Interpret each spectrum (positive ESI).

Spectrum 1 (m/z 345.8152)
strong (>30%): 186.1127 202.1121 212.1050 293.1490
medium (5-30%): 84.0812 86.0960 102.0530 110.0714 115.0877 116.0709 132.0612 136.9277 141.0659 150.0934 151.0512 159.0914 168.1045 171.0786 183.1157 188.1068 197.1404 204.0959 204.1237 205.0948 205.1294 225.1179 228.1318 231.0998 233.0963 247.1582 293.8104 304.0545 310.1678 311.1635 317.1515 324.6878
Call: Small ions: 116.0709 C5H10NO2+, 115.0877 C5H11N2O+, 86.0960 C5H12N+, 84.0812 C5H10N+. No confident formula. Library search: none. tR 1.7 min.

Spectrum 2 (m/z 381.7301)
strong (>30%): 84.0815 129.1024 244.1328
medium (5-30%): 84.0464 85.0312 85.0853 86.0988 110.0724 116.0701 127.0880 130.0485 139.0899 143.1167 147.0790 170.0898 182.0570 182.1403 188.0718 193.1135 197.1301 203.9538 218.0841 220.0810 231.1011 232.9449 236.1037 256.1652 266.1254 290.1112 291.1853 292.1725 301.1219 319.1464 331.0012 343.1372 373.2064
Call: Small ions: 116.0701 C5H10NO2+, 84.0815 C5H10N+. No confident formula. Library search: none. tR 2.1 min.

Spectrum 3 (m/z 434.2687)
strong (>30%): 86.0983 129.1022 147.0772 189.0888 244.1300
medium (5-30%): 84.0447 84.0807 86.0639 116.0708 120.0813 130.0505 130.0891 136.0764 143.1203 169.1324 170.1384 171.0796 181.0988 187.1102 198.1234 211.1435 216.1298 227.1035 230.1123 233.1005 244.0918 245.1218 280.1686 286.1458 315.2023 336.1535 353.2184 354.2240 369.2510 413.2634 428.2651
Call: Small ions: 130.0505 C5H8NO3+, 120.0813 C8H10N+, 116.0708 C5H10NO2+, 86.0983 C5H12N+, 84.0807 C5H10N+. No confident formula. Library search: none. tR 2.4 min.

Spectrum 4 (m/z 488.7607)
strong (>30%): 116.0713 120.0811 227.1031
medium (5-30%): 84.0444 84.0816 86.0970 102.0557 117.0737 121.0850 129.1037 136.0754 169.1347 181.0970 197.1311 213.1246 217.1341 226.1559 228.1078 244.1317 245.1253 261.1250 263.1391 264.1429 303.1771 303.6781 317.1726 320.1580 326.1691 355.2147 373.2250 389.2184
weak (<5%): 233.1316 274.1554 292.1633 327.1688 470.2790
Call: Small ions: 116.0713 C5H10NO2+, 102.0557 C4H8NO2+, 86.0970 C5H12N+, 84.0816 C5H10N+. No confident formula. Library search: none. tR 2.5 min.

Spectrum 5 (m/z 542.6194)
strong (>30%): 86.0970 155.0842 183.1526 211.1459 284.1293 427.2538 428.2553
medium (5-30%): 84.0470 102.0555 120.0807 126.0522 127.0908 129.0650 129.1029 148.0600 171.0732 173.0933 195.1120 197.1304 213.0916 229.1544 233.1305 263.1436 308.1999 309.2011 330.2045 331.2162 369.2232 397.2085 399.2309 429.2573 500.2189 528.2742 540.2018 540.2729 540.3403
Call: Small ions: 102.0555 C4H8NO2+, 86.0970 C5H12N+. No confident formula. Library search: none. tR 2.6 min.

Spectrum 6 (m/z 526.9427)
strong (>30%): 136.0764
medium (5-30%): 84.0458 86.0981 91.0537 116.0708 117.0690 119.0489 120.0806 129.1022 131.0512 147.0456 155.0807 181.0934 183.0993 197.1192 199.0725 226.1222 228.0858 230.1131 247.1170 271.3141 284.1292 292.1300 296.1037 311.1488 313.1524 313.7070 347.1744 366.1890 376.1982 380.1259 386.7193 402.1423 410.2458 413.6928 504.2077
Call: Small ions: 116.0708 C5H10NO2+, 86.0981 C5H12N+, 84.0458 C4H6NO+. No confident formula. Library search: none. tR 2.8 min.

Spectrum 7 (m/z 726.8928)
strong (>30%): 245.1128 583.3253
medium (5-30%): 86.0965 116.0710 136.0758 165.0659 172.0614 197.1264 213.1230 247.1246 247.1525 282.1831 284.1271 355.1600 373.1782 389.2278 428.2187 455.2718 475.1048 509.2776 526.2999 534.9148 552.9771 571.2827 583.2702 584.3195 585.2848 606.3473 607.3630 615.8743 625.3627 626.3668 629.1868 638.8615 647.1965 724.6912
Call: Small ions: 116.0710 C5H10NO2+, 86.0965 C5H12N+. No confident formula. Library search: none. tR 3.2 min.

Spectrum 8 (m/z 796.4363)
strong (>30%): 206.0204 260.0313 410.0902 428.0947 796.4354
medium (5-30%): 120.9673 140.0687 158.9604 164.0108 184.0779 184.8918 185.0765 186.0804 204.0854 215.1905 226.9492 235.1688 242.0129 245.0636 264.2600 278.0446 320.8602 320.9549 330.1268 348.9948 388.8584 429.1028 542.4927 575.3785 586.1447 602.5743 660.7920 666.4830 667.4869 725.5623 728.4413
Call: No confident formula. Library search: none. tR 6.6 min.

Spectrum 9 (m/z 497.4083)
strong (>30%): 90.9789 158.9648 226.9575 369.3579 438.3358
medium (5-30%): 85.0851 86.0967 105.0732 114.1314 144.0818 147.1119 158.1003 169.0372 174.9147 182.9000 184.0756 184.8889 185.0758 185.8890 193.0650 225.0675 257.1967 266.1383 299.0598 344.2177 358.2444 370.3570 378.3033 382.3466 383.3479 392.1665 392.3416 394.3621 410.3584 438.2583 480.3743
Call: Precursor loses C3H9N to 438.3358. Small ions: 144.0818 C10H10N+, 86.0967 C5H12N+. No confident formula. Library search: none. tR 6.6 min.

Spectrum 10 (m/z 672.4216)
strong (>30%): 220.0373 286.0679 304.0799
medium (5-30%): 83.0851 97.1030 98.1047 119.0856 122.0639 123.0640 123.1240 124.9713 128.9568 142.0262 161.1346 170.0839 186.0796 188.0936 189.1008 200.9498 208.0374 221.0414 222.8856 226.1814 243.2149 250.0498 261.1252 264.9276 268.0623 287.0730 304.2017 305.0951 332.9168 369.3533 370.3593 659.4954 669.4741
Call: Small ions: 97.1030 C7H13+, 83.0851 C6H11+. No confident formula. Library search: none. tR 6.6 min.

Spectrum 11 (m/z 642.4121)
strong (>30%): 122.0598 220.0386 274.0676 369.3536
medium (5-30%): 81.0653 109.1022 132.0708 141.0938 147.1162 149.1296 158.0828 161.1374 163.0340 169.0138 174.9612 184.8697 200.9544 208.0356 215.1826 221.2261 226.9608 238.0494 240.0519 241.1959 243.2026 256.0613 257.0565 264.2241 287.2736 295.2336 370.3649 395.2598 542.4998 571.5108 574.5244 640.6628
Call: Small ions: 109.1022 C8H13+. No confident formula. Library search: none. tR 6.7 min.

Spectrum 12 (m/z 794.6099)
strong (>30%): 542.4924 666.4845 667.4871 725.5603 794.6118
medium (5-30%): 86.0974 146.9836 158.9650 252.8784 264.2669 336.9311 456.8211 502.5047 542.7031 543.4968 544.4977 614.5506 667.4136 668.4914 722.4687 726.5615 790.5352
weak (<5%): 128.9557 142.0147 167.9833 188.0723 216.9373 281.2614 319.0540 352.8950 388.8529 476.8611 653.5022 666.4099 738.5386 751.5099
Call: Best ion formula, uncertain: C46H85NO7P+. A better scan would help confirm this. tR 7.0 min.

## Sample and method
Organism: Prevotella oralis
MS platform: maXis
Method: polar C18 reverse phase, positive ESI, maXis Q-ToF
Medium: fecal culture medium with bile salts
Time: 72 h anaerobic incubation
Material: bacterial culture
Extract: methanol
Strain: Prevotella oralis HGA0225
Study: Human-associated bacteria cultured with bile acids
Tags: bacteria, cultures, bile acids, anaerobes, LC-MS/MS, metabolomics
